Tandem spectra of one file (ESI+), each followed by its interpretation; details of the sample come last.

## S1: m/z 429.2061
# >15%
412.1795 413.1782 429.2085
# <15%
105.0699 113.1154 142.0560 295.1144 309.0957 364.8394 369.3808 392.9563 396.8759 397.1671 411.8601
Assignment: Precursor loses NH3 to 412.1795. No formula scored well. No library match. It comes off at 13.4 min.

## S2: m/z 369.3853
# >15%
130.1597 [C8H20N+] 214.2526 [C14H32N+] 369.3860 [C23H49N2O+ (precursor)]
# <15%
57.0700 [C4H9+] 60.0812 [C3H10N+] 71.0860 [C5H11+] 85.1008 [C6H13+] 97.0983 100.1100 105.0703 [C8H9+] 127.1487 [C9H19+] 158.1925 215.1823 286.9690
Assignment: [M+H]+ of C23H48N2O; a weak lead is 1-octyl-3-tetradecylurea, CCCCCCCCCCCCCCNC(=O)NCCCCCCCC or something close to it. Likely class: Organic carbonic acids and derivatives. (p = 0.51). It comes off at 14.2 min.
Candidates for C23H48N2O [M+H]+, with the chance of each: 1-octyl-3-tetradecylurea, CCCCCCCCCCCCCCNC(=O)NCCCCCCCC, p=44%; something else, p=56%

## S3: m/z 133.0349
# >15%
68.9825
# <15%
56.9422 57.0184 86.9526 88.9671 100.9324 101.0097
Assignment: Probably not a sample metabolite as such: magnesium adduct ion, MgC3H9O4+. (p = 0.74). It comes off at 13.7 min.

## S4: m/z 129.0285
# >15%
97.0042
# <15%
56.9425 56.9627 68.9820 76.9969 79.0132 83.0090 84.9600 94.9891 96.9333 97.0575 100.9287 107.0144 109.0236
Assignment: Likely inorganic or metal-containing ion. A better scan would help confirm this. (p = 0.76). It comes off at 13.9 min.

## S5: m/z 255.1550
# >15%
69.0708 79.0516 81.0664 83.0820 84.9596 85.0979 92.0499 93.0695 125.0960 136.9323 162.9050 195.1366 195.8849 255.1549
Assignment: No formula scored well. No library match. It comes off at 13.6 min.

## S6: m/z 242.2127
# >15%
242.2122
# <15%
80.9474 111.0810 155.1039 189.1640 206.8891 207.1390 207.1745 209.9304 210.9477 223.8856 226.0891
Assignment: Ion formula C14H28NO2+; adduct and structure open. A better scan would help confirm this. It comes off at 14.1 min.

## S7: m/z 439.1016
# >15%
137.0968 [C9H13O+] 237.0742 [C10H14NaO5+] 337.1056 398.3752 421.2253 439.0986 [C21H20NaO9+ (precursor)]
# <15%
157.1018 [C12H13+] 207.0675 243.0985 [C13H16NaO3+] 249.0405 [C12H9O6+] 280.1310 309.9903 407.1227 419.2503
Assignment: Ion formula probably C21H20NaO9+. (p = 0.82). It comes off at 13.9 min.

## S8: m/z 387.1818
# >15%
105.0702 [C8H9+] 295.1942
# <15%
86.0945 130.1607 147.0684 163.0159 191.1420 192.1459 211.9959 257.1768 260.8757 296.1967 313.1570 338.9504
Assignment: [M+H]+ of C22H26O6; best candidate, uncertain: Cc1ccc(C2OC3COC(c4ccc(C)cc4)OC3C(C(O)CO)O2)cc1. (p = 0.68). It comes off at 13.9 min.
Candidates for C22H26O6 [M+H]+, with the chance of each: Cc1ccc(C2OC3COC(c4ccc(C)cc4)OC3C(C(O)CO)O2)cc1, p=68%; something else, p=32%

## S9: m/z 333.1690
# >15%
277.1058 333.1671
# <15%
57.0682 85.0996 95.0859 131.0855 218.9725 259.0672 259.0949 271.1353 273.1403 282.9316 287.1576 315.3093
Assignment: Ion formula probably C17H26NaO5+. It comes off at 13.9 min.

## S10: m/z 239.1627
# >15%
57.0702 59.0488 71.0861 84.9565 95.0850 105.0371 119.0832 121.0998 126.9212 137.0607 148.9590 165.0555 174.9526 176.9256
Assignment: No formula scored well. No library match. It comes off at 14.0 min.

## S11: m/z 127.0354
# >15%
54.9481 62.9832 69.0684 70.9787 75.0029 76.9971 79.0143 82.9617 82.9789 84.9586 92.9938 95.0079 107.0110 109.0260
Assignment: Probably not a sample metabolite as such: magnesium adduct ion, MgC3H7N2O2+. (p = 0.71). It comes off at 13.7 min.

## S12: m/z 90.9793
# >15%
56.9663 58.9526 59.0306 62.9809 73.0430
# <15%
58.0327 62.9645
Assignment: Likely inorganic or metal-containing ion. (p = 0.80). It comes off at 13.6 min.

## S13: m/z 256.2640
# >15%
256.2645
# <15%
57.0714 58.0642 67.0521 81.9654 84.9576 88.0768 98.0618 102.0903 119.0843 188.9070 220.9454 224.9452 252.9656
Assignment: Ion formula probably C16H34NO+. It comes off at 13.8 min.

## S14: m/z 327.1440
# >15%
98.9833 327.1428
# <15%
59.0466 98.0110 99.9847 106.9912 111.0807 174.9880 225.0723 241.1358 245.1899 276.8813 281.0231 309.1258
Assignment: Ion formula probably C14H24NaO7+. Another ion of the same compound would help confirm this. It comes off at 13.5 min.

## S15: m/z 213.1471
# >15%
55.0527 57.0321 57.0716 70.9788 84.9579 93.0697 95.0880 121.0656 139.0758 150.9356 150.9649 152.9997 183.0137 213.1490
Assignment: No formula scored well. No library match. It comes off at 13.7 min.

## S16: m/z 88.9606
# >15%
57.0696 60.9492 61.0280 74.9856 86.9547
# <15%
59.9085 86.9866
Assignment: Likely inorganic or metal-containing ion. (p = 0.80). It comes off at 14.2 min.

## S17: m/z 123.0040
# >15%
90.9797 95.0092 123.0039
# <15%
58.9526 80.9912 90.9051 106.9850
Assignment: Likely inorganic or metal-containing ion. (p = 0.80). It comes off at 14.0 min.

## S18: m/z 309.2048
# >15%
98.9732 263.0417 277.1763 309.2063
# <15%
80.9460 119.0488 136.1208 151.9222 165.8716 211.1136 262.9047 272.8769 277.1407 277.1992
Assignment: Precursor loses CH4O to 277.1763. No formula scored well. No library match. It comes off at 13.6 min.

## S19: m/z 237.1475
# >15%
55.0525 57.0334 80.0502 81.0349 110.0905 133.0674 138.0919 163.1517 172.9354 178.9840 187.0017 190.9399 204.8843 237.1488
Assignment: No formula scored well. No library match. It comes off at 14.2 min.

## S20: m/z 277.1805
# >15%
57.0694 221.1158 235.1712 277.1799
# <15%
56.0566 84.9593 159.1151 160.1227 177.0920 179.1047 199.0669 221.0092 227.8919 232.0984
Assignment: Ion formula probably C17H25O3+. It comes off at 13.9 min.

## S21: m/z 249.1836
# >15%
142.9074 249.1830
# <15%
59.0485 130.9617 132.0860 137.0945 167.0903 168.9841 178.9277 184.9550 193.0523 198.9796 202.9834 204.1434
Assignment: Ion formula C14H26NaO2+; adduct and structure open. Another ion of the same compound would help confirm this. It comes off at 14.0 min.

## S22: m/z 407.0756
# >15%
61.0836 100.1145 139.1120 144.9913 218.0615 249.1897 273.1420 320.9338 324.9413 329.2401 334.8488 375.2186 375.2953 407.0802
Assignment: No formula scored well. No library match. It comes off at 13.6 min.

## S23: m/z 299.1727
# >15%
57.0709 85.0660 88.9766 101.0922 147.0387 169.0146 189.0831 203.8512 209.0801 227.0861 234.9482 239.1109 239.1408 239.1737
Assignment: No formula scored well. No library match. It comes off at 13.9 min.

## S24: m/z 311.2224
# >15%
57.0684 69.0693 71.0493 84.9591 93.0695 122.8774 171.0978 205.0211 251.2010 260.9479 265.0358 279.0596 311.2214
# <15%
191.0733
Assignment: Ion formula probably C18H31O4+. This spectrum alone may not be enough to confirm it. Some main peaks are unassigned, so the spectrum may be mixed. It comes off at 14.2 min.

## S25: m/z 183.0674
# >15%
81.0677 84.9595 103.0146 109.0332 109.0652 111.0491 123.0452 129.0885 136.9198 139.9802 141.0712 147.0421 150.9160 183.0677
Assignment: Precursor loses C2H4O2 to 123.0452, C2H2O3 to 109.0652. No formula scored well. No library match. It comes off at 13.9 min.

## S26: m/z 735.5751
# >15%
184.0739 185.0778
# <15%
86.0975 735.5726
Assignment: Formula candidates: C39H79N2O10+, score 0.24. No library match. It comes off at 13.9 min.

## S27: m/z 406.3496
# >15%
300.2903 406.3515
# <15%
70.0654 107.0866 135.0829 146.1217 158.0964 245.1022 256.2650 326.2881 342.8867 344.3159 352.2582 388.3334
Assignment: No formula scored well. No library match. It comes off at 13.9 min.

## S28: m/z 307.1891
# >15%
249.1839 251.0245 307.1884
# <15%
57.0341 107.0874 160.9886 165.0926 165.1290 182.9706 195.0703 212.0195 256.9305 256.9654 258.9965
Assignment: Ion formula probably C16H28NaO4+. It comes off at 14.2 min.

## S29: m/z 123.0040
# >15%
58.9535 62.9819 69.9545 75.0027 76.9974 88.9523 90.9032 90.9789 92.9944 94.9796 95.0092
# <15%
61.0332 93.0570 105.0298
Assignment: Likely inorganic or metal-containing ion. A better scan would help confirm this. (p = 0.78). It comes off at 13.5 min.

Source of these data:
Sample origin: Mus musculus
Instrument: 6545 Q-TOF LC/MS
Study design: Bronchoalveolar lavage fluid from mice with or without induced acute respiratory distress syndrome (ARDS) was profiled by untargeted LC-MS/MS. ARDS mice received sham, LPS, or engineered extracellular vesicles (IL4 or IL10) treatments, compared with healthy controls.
Health: healthy
Latitude and longitude as deposited: 40.00 N, 83.02 W
Extract: chloroform-methanol-water (1:3:1)
Material: bronchoalveolar lavage fluid
Treatment: no ARDS, untreated
Study: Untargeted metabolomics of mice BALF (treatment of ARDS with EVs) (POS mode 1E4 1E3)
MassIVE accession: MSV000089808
